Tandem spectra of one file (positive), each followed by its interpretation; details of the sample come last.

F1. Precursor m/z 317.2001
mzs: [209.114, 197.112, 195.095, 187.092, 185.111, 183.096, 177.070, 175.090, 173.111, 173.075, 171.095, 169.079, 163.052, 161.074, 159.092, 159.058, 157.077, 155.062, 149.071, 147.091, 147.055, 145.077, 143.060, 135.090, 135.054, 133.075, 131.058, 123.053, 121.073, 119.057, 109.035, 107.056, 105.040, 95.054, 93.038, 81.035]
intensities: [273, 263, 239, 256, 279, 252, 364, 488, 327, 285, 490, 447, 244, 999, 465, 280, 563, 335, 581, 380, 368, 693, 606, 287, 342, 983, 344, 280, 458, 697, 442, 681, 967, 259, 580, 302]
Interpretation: Fragments with one fitting formula: 147.091 C9H11N2+, 143.060 C9H7N2+. No confident formula. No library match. Observed at 4.7 min.

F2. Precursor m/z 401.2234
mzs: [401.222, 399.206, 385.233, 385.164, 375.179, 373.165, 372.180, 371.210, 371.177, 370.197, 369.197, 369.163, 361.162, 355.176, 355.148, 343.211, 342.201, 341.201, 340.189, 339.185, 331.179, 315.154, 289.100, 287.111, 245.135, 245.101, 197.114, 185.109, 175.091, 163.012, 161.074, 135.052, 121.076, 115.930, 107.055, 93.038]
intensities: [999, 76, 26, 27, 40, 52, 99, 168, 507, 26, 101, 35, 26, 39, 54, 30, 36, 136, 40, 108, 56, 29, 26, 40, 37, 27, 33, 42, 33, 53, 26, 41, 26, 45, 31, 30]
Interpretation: Best ion formula, uncertain: C26H29N2O2+. Observed at 4.7 min.

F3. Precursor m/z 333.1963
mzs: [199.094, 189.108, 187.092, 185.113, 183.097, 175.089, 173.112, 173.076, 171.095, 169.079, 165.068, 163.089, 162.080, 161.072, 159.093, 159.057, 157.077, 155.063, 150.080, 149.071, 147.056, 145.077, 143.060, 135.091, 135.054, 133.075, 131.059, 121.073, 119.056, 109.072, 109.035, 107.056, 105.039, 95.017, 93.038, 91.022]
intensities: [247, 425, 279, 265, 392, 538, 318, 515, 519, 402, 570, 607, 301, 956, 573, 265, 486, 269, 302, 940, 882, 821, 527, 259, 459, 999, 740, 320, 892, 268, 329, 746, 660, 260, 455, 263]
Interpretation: Fragments with one fitting formula: 143.060 C9H7N2+, 135.091 C8H11N2+. No confident formula. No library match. Observed at 4.7 min.

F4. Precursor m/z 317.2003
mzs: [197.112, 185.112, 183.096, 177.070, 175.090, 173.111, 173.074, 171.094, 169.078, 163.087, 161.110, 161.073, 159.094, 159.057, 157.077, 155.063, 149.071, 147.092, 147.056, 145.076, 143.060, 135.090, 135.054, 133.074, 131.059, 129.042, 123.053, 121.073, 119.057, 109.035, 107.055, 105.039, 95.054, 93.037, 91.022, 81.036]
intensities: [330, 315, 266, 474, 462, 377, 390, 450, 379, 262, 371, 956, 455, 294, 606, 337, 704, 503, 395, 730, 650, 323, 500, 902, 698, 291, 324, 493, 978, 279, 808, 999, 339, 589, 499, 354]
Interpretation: Fragments with one fitting formula: 145.076 C9H9N2+, 143.060 C9H7N2+. No confident formula. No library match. Observed at 4.7 min.

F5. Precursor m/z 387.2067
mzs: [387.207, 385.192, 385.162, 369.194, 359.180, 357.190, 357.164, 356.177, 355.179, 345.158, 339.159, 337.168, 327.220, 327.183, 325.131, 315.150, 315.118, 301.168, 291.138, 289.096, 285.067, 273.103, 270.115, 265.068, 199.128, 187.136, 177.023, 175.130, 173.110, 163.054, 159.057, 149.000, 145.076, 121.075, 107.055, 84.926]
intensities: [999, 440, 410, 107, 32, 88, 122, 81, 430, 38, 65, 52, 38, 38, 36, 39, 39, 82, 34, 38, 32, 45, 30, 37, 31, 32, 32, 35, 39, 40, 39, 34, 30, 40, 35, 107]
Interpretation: Losses from the precursor: H2O to 369.194, CH4O to 355.179. Fragments with one fitting formula: 163.054 C13H7+, 145.076 C9H9N2+. No confident formula. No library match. Observed at 4.7 min.

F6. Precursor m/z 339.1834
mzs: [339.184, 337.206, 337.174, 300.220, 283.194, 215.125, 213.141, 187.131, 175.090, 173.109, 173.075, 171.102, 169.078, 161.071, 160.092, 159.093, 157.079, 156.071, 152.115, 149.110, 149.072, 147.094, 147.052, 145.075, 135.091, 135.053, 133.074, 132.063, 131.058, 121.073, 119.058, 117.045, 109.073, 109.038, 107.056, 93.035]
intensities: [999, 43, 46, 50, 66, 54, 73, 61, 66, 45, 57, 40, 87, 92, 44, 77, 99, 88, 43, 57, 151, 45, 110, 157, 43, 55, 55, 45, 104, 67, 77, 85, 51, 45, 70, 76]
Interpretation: Fragments with one fitting formula: 117.045 C7H5N2+. No confident formula. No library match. Observed at 4.7 min.

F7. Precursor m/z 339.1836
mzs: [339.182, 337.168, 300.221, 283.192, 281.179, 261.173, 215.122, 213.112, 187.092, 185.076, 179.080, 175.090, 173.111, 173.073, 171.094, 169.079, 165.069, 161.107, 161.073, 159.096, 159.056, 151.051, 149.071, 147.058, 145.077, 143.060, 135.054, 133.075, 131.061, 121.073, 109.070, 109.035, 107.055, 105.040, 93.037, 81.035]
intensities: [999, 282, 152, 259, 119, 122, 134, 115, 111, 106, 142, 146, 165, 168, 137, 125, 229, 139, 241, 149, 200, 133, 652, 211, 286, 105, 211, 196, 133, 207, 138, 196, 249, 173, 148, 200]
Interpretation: Fragments with one fitting formula: 161.107 C10H13N2+, 143.060 C9H7N2+. No confident formula. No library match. Observed at 4.7 min.

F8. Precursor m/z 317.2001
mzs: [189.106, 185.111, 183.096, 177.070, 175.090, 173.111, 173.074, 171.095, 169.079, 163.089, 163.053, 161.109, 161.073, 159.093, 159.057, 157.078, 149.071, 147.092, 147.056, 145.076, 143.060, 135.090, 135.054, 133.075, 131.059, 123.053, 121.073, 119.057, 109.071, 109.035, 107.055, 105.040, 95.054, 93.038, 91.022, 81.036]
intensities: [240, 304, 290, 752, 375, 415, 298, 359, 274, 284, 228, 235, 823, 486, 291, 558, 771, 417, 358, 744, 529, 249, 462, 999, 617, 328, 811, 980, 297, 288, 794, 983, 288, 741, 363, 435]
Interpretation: Fragments with one fitting formula: 147.092 C9H11N2+, 145.076 C9H9N2+. No confident formula. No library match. Observed at 4.8 min.

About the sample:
Acquired on: maXis
Run type: standard
Project: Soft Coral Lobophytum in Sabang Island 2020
Keywords: Soft Coral, Diterpene, Cembranoids
MassIVE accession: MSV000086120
